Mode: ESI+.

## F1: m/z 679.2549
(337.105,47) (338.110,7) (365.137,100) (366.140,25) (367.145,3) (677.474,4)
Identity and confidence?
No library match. Tentative formulas, best first: C40H39O10+ (score 0.13, explains 88%). tR 491 s.

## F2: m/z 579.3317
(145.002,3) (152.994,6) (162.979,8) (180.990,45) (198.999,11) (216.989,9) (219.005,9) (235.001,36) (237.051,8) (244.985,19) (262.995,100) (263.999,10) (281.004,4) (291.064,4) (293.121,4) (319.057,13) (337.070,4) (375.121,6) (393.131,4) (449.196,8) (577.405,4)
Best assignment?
Ion C28H52O10P+, likely [M+H]+ of C28H51O10P; structure open. This scan alone may not settle the call. tR 492 s.
Possible structures for C28H51O10P [M+H]+ (probability): 0.13 CCCCOC(=O)CC(C(=O)OCCCC)P(=O)(OCCCC)C(CC(=O)OCCCC)C(=O)OCCCC (in silico) | 0.87 not listed
Fragment ions: 449.196 C20H34O9P+ | 337.070 C12H18O9P+ | 281.004 C8H10O9P+ | 262.995 C8H8O8P+ | 244.985 C8H6O7P+ | 237.051 C8H14O6P+ | 216.989 C7H6O6P+ | 198.999 C4H8O7P+ | 180.990 C4H6O6P+ | 162.979 C4H4O5P+ | 152.994 C3H6O5P+

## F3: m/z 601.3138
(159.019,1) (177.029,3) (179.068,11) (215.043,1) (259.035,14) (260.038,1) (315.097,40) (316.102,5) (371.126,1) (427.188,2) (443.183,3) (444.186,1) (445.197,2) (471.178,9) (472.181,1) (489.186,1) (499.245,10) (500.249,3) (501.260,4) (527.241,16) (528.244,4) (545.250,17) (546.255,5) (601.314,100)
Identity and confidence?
Ion C28H51NaO10P+, likely [M+Na]+ of C28H51O10P; structure open. This scan alone may not settle the call. tR 494 s.
Fragment ions: 601.314 C28H51NaO10P+ (precursor) | 545.250 C24H43NaO10P+ | 527.241 C24H41NaO9P+ | 471.178 C20H33NaO9P+ | 443.183 C19H33NaO8P+ | 427.188 C19H33NaO7P+ | 177.029 C4H11NaO4P+

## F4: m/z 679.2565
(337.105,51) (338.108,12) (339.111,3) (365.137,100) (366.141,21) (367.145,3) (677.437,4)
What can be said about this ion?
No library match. Tentative formulas, best first: C33H43O15+ (score 0.25, explains 93%). tR 520 s.

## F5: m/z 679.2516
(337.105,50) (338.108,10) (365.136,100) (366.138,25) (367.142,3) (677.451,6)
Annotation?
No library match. Tentative formulas, best first: C40H39O10+ (score 0.16, explains 82%). tR 521 s.

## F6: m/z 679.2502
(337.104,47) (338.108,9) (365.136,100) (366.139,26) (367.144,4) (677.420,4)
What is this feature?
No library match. Tentative formulas, best first: C40H39O10+ (score 0.11, explains 82%). tR 536 s.

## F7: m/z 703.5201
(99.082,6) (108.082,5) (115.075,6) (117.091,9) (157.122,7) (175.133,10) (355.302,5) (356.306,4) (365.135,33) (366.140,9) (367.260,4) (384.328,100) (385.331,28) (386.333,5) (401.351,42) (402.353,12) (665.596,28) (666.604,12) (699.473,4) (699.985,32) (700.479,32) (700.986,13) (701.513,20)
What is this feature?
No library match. Formula: undetermined. Fragments with one fitting formula: 108.082 C7H10N+, 99.082 C6H11O+. tR 547 s.

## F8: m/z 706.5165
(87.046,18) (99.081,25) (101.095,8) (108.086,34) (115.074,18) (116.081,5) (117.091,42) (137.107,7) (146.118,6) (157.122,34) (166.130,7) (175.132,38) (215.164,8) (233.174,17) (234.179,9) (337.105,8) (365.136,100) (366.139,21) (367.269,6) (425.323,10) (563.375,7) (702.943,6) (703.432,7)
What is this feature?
Ion formula probably C41H73NO6P+. Another ion of the same compound would help confirm this. tR 551 s.

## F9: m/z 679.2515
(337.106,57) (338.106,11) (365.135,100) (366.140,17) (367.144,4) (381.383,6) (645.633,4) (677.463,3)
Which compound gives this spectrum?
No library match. Tentative formulas, best first: C40H39O10+ (score 0.26, explains 72%); C29H43O18+ (score 0.08, explains 72%). tR 553 s.

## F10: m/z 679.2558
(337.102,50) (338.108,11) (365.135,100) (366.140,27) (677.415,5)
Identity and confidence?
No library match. Tentative formulas, best first: C33H43O15+ (score 0.15, explains 87%). tR 555 s.

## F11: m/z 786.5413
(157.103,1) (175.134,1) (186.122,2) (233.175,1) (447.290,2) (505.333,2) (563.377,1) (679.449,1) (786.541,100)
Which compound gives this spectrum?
Probably PC O-36:6, C44H78NO7P, as [M+Na]+. Another ion of the same compound would help confirm this. tR 573 s.
Fragment ions: 786.541 C44H78NNaO7P+ (precursor) | 233.175 C12H25O4+ | 175.134 C9H19O3+ | 157.103 C12H13+

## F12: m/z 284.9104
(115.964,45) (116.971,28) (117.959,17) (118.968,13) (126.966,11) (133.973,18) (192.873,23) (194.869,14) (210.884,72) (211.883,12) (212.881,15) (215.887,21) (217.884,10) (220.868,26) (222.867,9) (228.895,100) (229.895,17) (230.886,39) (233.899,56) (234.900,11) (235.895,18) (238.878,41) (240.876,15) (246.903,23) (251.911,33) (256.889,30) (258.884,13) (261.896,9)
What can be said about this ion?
Reads as inorganic or metal-containing ion. tR 623 s.

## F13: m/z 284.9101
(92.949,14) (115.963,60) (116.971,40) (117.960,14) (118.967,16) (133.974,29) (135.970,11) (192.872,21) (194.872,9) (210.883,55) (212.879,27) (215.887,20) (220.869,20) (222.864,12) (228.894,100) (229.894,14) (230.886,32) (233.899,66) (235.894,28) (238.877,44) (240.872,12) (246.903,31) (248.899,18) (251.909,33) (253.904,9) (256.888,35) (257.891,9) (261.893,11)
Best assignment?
Reads as inorganic or metal-containing ion. tR 626 s.

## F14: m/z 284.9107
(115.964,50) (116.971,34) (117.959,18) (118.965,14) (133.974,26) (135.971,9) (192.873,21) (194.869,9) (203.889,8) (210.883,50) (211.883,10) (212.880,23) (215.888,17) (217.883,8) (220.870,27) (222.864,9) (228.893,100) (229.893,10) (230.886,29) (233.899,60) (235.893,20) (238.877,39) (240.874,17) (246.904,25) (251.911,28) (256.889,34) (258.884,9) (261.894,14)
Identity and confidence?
Reads as inorganic or metal-containing ion. tR 660 s.

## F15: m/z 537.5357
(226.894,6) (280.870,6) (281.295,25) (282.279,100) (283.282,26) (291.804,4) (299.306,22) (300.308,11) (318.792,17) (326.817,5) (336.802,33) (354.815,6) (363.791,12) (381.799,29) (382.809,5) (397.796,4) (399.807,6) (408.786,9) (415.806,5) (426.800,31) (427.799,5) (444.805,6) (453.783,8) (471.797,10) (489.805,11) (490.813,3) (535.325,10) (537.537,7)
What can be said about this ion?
Tentatively N-[2-(hexadecanoylamino)ethyl]hexadecanamide, CCCCCCCCCCCCCCCC(=O)NCCNC(=O)CCCCCCCCCCCCCCC or a related isomer (C34H68N2O2, [M+H]+). Much of the strong signal is not assigned to this ion. tR 675 s.

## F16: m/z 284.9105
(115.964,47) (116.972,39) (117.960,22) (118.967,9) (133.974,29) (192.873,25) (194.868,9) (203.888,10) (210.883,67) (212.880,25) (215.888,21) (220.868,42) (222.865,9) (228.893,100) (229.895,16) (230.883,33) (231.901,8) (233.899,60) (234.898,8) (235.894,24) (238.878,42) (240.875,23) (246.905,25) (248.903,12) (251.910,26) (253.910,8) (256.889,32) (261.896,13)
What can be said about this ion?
Reads as inorganic or metal-containing ion. tR 693 s.

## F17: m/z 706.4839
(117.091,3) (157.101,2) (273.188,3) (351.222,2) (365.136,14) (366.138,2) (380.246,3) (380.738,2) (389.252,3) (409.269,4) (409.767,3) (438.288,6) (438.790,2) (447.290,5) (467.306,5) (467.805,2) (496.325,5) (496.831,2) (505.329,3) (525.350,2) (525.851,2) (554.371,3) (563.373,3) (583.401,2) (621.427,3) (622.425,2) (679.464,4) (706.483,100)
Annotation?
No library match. Tentative formulas, best first: C40H69NO7P+ (score 0.18, explains 84%). tR 707 s.

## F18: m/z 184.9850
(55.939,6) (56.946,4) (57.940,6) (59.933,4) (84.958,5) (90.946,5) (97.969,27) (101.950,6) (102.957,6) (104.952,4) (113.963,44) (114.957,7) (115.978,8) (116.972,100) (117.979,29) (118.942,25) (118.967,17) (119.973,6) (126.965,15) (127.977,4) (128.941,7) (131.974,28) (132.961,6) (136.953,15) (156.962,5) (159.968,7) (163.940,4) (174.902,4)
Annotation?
Reads as inorganic or metal-containing ion. This scan alone may not settle the call. tR 735 s.

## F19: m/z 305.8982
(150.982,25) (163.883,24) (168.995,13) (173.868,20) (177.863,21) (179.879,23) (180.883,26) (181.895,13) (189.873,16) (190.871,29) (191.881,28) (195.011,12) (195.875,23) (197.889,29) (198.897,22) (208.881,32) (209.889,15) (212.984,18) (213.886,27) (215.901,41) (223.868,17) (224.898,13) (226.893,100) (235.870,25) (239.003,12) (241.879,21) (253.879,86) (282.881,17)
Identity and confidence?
Reads as inorganic or metal-containing ion. tR 741 s.

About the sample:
Species: Homo sapiens
Mass spectrometer: maXis
Preparation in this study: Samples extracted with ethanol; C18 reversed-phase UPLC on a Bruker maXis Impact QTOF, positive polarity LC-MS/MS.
Clinical group: healthy late preterm infant
Material: skin swab
Method: C18 RP-UPLC maXis Impact positive mode
